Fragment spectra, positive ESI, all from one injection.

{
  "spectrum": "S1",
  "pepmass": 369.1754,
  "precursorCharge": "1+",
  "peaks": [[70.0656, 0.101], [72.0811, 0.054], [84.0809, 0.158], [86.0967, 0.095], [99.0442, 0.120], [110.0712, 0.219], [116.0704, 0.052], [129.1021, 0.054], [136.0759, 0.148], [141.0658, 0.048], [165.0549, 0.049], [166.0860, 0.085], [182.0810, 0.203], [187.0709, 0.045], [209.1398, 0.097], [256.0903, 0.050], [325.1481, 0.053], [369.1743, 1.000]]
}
Tentatively Ser-Gln-Ile, CCC(C)C(NC(=O)C(CCC(N)=O)NC(=O)C(N)CO)C(=O)O or a related isomer (C14H26N4O6, [M+Na]+). Likely class: Carboxylic acids and derivatives. Another ion of the same compound would help confirm this. (p = 0.51). RT = 0.6 min.
Peak formulas, by exact mass: m/z 70.0656 C4H8N+; m/z 72.0811 C4H10N+; m/z 84.0809 C5H10N+; m/z 86.0967 C5H12N+; m/z 99.0442 C5H7O2+; m/z 110.0712 C5H8N3+; m/z 116.0704 C5H10NO2+; m/z 129.1021 C6H13N2O+; m/z 136.0759 C8H10NO+; m/z 141.0658 C6H9N2O2+; m/z 165.0549 C9H9O3+; m/z 166.0860 C9H12NO2+; m/z 182.0810 C9H12NO3+; m/z 187.0709 C7H11N2O4+; m/z 256.0903 C8H15N3NaO5+; m/z 325.1481 C12H22N4NaO5+ loss of C2H4O; m/z 369.1743 precursor

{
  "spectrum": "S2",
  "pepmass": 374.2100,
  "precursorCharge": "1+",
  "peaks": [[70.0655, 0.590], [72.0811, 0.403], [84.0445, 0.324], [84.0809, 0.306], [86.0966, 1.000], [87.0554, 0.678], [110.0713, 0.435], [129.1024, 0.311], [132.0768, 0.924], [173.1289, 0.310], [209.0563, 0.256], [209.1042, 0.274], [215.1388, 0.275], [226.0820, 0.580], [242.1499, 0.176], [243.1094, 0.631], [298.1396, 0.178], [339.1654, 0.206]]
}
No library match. Formula candidates: C17H32N3O4S+, score 0.42; C20H28N3O4+, score 0.13. Low-mass fragments fit 87.0554 C3H7N2O+, 86.0966 C5H12N+, 84.0809 C5H10N+, 84.0445 C4H6NO+, 72.0811 C4H10N+, 70.0655 C4H8N+. Often a marker: 84.0809 (lysine or pipecolate immonium), 84.0445 (glutamate or glutamine fragment), 70.0655 (proline immonium); isomers are possible. RT = 0.6 min

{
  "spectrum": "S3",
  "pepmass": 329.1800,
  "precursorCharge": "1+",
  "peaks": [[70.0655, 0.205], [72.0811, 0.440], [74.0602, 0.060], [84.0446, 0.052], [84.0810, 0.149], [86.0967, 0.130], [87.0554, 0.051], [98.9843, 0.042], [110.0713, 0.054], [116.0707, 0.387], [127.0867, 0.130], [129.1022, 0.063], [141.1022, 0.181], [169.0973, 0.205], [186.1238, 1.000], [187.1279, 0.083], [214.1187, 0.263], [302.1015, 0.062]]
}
Tentatively Asn-Val-Pro, CC(C)C(NC(=O)C(N)CC(N)=O)C(=O)N1CCCC1C(=O)O or a related isomer (C14H24N4O5, [M+H]+). Likely class: Carboxylic acids and derivatives. (p = 0.68). RT = 0.6 min.
Peak formulas, by exact mass: m/z 70.0655 C4H8N+; m/z 72.0811 C4H10N+; m/z 74.0602 C3H8NO+; m/z 84.0446 C4H6NO+; m/z 84.0810 C5H10N+; m/z 86.0967 C5H12N+; m/z 87.0554 C3H7N2O+; m/z 110.0713 C5H8N3+; m/z 116.0707 C5H10NO2+; m/z 127.0867 C6H11N2O+; m/z 129.1022 C6H13N2O+; m/z 141.1022 C7H13N2O+; m/z 169.0973 C8H13N2O2+; m/z 186.1238 C8H16N3O2+; m/z 214.1187 C9H16N3O3+
Chance of each structure for C14H24N4O5 [M+H]+: Asn-Val-Pro, CC(C)C(NC(=O)C(N)CC(N)=O)C(=O)N1CCCC1C(=O)O, p=0.68; none of these, p=0.32

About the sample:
Organism or sample type: Rattus norvegicus
Instrument: Q Exactive
Study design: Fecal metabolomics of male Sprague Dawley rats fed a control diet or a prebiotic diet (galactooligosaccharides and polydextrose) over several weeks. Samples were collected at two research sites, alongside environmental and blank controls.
Sample metadata: material: feces
Dataset: ONR RatStudy
Keywords: Sleep Deprivation
